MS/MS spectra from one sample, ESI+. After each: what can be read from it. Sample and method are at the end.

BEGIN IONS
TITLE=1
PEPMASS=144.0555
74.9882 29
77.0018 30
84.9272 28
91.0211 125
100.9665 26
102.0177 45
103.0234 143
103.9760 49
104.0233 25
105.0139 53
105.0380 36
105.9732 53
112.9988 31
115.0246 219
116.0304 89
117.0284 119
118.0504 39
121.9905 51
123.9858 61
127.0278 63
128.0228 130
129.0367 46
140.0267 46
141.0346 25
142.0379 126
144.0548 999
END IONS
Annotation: Mass differences fit NH3 to 127.0278. Eluted at 0.4 min.

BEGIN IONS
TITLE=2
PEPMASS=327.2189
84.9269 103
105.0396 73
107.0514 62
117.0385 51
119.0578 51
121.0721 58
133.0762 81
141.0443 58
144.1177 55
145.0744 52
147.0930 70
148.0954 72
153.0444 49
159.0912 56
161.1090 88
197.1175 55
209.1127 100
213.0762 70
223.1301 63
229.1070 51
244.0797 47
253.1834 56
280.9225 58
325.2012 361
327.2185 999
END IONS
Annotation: Fragments with one fitting formula: 141.0443 C9H5N2+, 133.0762 C8H9N2+. Ranked ion formulas (unconfirmed): C19H27N4O+ 0.09. Eluted at 2.1 min.

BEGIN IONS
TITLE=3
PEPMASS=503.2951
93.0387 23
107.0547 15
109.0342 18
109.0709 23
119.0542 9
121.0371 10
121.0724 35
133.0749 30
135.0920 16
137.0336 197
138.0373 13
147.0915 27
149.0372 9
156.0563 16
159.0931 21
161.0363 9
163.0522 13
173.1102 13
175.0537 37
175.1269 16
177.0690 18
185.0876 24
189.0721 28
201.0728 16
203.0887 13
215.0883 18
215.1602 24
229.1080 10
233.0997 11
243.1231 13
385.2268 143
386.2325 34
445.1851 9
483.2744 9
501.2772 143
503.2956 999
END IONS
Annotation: Fragments with one fitting formula: 135.0920 C8H11N2+. Eluted at 2.8 min.

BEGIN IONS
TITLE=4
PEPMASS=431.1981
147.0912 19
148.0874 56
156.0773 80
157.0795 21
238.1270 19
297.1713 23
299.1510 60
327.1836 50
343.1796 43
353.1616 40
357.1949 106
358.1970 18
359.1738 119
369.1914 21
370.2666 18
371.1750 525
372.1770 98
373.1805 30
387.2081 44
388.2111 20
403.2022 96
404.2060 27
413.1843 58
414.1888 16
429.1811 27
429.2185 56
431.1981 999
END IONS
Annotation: Mass differences fit CO to 403.2022, C2H4O2 to 371.1750. Eluted at 3.3 min.

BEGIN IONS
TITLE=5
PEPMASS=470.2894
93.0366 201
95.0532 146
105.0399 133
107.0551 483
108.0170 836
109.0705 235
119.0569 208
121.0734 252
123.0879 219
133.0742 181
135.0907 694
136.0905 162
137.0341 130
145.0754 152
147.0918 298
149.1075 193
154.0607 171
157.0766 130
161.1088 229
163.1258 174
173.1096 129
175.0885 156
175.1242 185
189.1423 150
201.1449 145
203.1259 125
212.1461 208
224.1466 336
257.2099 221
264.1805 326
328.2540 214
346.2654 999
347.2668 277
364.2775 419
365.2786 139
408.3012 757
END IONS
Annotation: Fragments with one fitting formula: 154.0607 C6H8N3O2+, 149.1075 C9H13N2+. Eluted at 3.7 min.

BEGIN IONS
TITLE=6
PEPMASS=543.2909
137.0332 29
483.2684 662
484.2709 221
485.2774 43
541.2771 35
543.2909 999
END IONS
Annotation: Best ion formula, uncertain: C25H40N6NaO6+. Estimated probability 0.51. Eluted at 4.3 min.
Assigned peaks: 483.2684 C23H36N6NaO4+ (C2H4O2 lost) | 543.2909 C25H40N6NaO6+ (precursor)

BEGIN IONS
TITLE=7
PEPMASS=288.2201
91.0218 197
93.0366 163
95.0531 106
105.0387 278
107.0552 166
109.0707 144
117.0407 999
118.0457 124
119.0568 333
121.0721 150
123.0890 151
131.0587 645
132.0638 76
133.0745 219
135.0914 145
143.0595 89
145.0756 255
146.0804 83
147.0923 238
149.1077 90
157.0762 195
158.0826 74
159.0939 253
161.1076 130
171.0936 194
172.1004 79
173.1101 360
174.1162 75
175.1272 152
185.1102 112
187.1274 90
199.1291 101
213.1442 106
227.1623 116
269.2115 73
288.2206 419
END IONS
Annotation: Fragments with one fitting formula: 161.1076 C10H13N2+, 157.0762 C10H9N2+, 149.1077 C9H13N2+. Eluted at 4.8 min.

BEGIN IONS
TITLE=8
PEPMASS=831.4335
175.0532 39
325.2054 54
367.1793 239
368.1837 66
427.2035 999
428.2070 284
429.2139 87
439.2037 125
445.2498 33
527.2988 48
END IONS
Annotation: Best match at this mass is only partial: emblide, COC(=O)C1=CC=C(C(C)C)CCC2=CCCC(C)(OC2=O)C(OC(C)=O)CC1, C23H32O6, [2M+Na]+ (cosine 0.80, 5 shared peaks). Eluted at 4.9 min.

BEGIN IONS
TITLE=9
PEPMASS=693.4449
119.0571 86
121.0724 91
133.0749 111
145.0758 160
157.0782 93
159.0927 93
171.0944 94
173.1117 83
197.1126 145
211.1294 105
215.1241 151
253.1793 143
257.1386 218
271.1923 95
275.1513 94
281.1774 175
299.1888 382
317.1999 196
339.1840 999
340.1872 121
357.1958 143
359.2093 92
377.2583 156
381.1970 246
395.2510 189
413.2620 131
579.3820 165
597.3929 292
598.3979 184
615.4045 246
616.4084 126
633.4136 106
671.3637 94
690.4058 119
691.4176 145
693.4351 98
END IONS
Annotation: Fragments with one fitting formula: 145.0758 C9H9N2+. Eluted at 5.7 min.

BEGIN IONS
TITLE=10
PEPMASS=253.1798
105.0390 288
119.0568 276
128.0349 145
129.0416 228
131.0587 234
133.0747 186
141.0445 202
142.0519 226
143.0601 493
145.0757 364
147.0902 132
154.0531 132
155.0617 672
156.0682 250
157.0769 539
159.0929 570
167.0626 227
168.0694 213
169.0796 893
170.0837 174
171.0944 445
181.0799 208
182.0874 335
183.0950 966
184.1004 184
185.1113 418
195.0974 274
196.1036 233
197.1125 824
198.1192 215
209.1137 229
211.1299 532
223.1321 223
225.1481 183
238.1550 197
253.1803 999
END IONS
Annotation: Mass differences fit C2H4 to 225.1481. Eluted at 5.7 min.

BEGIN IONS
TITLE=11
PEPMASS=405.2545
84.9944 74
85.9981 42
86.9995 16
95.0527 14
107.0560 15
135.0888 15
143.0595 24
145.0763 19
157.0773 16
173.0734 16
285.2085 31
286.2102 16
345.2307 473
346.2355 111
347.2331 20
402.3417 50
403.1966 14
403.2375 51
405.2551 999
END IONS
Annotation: Best ion formula, uncertain: C26H33N2O2+. Eluted at 5.9 min.

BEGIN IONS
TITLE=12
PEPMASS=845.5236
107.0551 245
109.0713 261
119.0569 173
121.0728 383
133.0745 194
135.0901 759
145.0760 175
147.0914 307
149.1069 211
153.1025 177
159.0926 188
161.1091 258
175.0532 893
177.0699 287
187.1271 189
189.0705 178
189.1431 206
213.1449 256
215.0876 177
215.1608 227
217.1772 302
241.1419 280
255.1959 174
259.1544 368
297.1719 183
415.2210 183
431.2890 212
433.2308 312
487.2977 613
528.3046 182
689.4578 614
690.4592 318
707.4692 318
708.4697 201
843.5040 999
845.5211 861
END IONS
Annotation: Fragments with one fitting formula: 153.1025 C8H13N2O+, 149.1069 C9H13N2+, 145.0760 C9H9N2+. Eluted at 6.7 min.

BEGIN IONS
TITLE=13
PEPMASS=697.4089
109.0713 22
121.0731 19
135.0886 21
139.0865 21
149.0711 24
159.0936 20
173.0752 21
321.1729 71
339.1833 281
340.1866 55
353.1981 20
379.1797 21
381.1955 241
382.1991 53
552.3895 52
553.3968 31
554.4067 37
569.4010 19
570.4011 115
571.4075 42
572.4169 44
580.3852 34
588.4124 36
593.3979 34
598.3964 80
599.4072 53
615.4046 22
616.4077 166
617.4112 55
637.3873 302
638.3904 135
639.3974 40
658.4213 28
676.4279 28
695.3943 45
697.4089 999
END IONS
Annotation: Best ion formula, uncertain: C42H58NaO7+. Another ion of the same compound would help confirm this. Eluted at 6.7 min.

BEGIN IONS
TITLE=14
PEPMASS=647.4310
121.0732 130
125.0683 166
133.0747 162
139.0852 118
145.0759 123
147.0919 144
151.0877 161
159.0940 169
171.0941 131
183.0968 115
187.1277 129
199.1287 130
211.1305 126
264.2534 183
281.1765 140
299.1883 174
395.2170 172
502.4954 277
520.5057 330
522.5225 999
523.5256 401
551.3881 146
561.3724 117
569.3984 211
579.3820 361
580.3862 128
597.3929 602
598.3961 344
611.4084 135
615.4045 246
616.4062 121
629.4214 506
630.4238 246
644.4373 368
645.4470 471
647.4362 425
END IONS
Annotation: Mass differences fit CH4O to 615.4045, 2 H2O to 611.4084. Fragments with one fitting formula: 145.0759 C9H9N2+. Eluted at 7.7 min.

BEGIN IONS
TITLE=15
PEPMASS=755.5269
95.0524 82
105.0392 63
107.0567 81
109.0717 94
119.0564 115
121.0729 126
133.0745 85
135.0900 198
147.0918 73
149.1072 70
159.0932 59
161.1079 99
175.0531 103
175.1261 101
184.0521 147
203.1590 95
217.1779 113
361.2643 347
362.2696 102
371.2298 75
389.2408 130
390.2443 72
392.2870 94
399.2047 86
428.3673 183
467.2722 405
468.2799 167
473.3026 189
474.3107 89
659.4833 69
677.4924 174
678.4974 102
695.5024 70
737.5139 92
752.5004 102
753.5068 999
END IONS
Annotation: Fragments with one fitting formula: 149.1072 C9H13N2+. Eluted at 7.8 min.

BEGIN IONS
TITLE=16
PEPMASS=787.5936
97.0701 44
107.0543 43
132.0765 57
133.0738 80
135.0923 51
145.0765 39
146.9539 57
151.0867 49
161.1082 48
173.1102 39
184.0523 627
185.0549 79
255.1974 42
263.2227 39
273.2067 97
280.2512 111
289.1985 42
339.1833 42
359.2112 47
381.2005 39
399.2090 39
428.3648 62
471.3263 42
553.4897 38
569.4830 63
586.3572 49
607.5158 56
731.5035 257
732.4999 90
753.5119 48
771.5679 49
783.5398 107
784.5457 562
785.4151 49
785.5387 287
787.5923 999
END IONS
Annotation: Fragments with one fitting formula: 151.0867 C8H11N2O+, 145.0765 C9H9N2+. Eluted at 8.3 min.

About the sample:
Source: Sarcophyton glaucum
Acquired on: maXis
Sample metadata: setting: Short Drop-Off; strain: S. glaucum clade F; latitude and longitude as deposited: 7.27 N, 134.53 E; extract: dichloromethane-methanol (1:1); method: C18 reverse phase, ESI positive, maXis; material: soft coral crude extract
Study: Sarcophyton coral samples from Palau
MassIVE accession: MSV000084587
